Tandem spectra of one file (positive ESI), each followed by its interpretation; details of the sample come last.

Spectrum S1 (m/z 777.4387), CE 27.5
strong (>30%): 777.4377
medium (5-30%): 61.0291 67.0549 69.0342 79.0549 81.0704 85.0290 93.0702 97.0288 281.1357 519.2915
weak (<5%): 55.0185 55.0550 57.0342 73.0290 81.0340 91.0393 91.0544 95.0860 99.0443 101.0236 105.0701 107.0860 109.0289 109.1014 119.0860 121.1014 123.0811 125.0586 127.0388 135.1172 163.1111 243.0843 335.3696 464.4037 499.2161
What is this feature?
Fragments with one fitting formula: 97.0288 C5H5O2+, 85.0290 C4H5O2+, 81.0704 C6H9+.

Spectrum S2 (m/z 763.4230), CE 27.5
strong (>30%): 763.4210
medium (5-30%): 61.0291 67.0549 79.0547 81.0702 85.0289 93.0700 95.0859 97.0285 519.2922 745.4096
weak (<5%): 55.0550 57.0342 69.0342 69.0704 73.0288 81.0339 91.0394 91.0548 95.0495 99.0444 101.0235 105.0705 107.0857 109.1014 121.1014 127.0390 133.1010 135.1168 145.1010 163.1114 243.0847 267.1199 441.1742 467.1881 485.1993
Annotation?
Fragments with one fitting formula: 85.0289 C4H5O2+, 81.0702 C6H9+, 79.0547 C6H7+.

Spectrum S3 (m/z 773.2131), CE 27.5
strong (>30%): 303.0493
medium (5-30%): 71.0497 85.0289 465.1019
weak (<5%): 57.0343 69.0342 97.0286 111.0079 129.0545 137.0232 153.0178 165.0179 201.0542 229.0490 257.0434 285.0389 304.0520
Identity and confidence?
Fragments: 465.1019 C21H21O12+, 303.0493 C15H11O7+, 85.0289 C4H5O2+. Likely formula C33H40O21 ([M+H]+, ion C33H41O21+).
Ranked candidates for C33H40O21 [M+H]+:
- CC1OC(OC2C(Oc3c(-c4ccc(O)c(O)c4)oc4cc(OC5OC(CO)C(O)C(O)C5O)cc(O)c4c3=O)OC(CO)C(O)C2O)C(O)C(O)C1O 0.08
- CC1OC(OCC2OC(Oc3c(-c4ccc(O)cc4)oc4cc(O)c(OC5OC(CO)C(O)C(O)C5O)c(O)c4c3=O)C(O)C(O)C2O)C(O)C(O)C1O 0.04
- CC1OC(OCC2OC(Oc3cc(O)c4c(=O)c(OC5OC(CO)C(O)C(O)C5O)c(-c5ccc(O)c(O)c5)oc4c3)C(O)C(O)C2O)C(O)C(O)C1O 0.03
- something else 0.85

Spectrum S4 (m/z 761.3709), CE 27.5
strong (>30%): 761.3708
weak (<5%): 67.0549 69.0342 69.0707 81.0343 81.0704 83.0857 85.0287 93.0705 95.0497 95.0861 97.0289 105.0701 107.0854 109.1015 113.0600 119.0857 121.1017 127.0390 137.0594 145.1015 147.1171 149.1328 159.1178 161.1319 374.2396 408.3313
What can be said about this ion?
Fragments with one fitting formula: 113.0600 C6H9O2+, 97.0289 C5H5O2+, 85.0287 C4H5O2+.

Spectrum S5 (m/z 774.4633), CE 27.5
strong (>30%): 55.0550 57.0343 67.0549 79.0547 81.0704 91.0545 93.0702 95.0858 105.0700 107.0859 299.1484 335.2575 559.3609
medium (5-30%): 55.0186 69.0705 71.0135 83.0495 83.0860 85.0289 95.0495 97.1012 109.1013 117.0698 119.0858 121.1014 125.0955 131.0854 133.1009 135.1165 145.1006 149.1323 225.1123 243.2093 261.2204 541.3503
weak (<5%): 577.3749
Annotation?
Fragments with one fitting formula: 93.0702 C7H9+, 81.0704 C6H9+, 79.0547 C6H7+.

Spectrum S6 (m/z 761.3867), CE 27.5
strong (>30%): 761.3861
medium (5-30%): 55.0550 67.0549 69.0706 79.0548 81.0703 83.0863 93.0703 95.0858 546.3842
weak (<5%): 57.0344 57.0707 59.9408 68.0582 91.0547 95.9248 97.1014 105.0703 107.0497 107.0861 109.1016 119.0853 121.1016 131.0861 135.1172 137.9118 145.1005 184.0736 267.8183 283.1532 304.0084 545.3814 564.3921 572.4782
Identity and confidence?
Fragments with one fitting formula: 95.0858 C7H11+, 93.0703 C7H9+, 81.0703 C6H9+.

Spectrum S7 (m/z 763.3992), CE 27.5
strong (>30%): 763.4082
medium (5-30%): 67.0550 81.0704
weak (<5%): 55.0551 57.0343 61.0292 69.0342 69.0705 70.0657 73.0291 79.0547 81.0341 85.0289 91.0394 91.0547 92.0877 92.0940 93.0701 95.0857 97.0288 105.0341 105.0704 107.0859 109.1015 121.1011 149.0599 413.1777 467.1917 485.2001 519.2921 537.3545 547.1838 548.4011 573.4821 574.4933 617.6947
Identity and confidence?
Fragments with one fitting formula: 93.0701 C7H9+, 81.0704 C6H9+, 79.0547 C6H7+.

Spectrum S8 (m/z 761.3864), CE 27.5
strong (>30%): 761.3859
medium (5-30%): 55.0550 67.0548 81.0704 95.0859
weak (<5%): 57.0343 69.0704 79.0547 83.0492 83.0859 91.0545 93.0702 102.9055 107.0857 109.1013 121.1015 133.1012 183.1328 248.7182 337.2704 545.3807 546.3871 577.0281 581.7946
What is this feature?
Fragments with one fitting formula: 95.0859 C7H11+, 93.0702 C7H9+, 81.0704 C6H9+.

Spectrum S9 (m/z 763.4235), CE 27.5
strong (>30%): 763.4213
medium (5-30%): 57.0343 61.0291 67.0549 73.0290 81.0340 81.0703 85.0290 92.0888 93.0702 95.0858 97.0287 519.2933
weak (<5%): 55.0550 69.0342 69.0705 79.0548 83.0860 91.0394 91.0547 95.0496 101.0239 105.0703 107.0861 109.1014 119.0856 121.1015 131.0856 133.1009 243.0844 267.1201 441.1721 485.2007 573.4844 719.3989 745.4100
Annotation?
Fragments with one fitting formula: 93.0702 C7H9+, 81.0703 C6H9+, 81.0340 C5H5O+.

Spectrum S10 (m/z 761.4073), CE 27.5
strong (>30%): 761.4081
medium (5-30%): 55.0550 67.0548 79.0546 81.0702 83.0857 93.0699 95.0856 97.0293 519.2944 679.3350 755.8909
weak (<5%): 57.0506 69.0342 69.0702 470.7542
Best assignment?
Fragments with one fitting formula: 95.0856 C7H11+, 93.0699 C7H9+, 67.0548 C5H7+.

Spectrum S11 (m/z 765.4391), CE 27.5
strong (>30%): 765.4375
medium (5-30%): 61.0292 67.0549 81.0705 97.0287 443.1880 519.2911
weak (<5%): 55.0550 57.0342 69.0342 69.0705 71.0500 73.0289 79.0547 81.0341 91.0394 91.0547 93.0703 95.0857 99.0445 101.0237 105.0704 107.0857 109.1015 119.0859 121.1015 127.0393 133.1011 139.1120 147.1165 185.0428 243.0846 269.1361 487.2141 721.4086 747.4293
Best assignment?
Losses from the precursor: H2O to 747.4293. Likely formula C39H66O13 ([M+Na]+, ion C39H66NaO13+).

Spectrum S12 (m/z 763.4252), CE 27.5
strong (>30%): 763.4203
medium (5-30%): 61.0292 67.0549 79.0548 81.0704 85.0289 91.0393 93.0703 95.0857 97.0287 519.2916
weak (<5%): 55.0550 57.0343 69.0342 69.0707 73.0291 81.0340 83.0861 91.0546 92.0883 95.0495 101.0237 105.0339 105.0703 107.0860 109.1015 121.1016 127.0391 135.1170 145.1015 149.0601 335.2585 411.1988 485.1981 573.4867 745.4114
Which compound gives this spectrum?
Fragments with one fitting formula: 97.0287 C5H5O2+, 85.0289 C4H5O2+, 81.0704 C6H9+.

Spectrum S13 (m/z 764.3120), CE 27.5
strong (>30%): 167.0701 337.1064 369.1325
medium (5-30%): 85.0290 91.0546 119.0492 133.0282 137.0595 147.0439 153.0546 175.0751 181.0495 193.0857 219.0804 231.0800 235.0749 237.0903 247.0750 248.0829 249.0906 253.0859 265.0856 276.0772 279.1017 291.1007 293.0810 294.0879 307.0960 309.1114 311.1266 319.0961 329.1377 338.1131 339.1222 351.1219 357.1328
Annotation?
Main product ions: 369.1325 C21H21O6+, 351.1219 C21H19O5+, 337.1064 C20H17O5+, 167.0701 C9H11O3+. Likely formula C37H46O16 ([M+NH4]+, ion C37H50NO16+).

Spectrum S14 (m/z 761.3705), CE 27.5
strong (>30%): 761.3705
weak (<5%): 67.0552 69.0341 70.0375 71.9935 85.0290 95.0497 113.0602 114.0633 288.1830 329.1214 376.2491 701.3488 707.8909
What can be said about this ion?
Losses from the precursor: C2H4O2 to 701.3488. Assigned ions: 701.3488 C36H54NaO12+, 113.0602 C6H9O2+, 85.0290 C4H5O2+, 69.0341 C4H5O+. Likely formula C38H58O14 ([M+Na]+, ion C38H58NaO14+).
Ranked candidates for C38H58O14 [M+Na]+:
- Urechitoxin, COC1CC(OC2CCC3(C)C(CCC4C3CCC3(C)C(C5=CC(=O)OC5)C(OC(C)=O)CC43O)C2)OC(C)C1OC1OC(CO)C(O)C(O)C1O 0.30
- COC1CC(OC2CCC3(C)C(CCC45OC46CCC(C4COC(=O)C4)C6(C)CCC35)C2OC(C)=O)OC(C)C1OC1OC(CO)C(O)C(O)C1O 0.19
- something else 0.51

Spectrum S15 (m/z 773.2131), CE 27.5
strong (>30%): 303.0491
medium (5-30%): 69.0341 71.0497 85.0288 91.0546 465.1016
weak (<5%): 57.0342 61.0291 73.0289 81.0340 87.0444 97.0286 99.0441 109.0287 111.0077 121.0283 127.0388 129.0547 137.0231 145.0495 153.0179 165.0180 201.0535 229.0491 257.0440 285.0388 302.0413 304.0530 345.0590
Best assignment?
Likely formula C33H40O21 ([M+H]+, ion C33H41O21+). Likely class: Flavonoids.
Ranked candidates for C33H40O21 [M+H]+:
- CC1OC(OC2C(Oc3c(-c4ccc(O)c(O)c4)oc4cc(OC5OC(CO)C(O)C(O)C5O)cc(O)c4c3=O)OC(CO)C(O)C2O)C(O)C(O)C1O 0.08
- CC1OC(OCC2OC(Oc3c(-c4ccc(O)cc4)oc4cc(O)c(OC5OC(CO)C(O)C(O)C5O)c(O)c4c3=O)C(O)C(O)C2O)C(O)C(O)C1O 0.04
- CC1OC(OCC2OC(Oc3cc(O)c4c(=O)c(OC5OC(CO)C(O)C(O)C5O)c(-c5ccc(O)c(O)c5)oc4c3)C(O)C(O)C2O)C(O)C(O)C1O 0.03
- something else 0.85

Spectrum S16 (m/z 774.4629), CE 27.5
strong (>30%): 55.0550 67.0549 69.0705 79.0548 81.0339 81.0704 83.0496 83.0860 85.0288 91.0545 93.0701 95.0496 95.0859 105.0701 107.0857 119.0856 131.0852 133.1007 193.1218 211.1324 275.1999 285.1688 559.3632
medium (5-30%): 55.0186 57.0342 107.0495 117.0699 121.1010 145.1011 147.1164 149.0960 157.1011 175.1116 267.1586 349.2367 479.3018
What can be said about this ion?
Peaks explained: 105.0701 C8H9+, 81.0704 C6H9+, 79.0548 C6H7+. Likely formula C39H64O14 ([M+NH4]+, ion C39H68NO14+).

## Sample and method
Species named by the depositors: Crataegus pinnatifida
Instrument: Q Exactive
Project: Reference metabolome of Crataegus pinnatifida, several tissues, redundant spectra removed
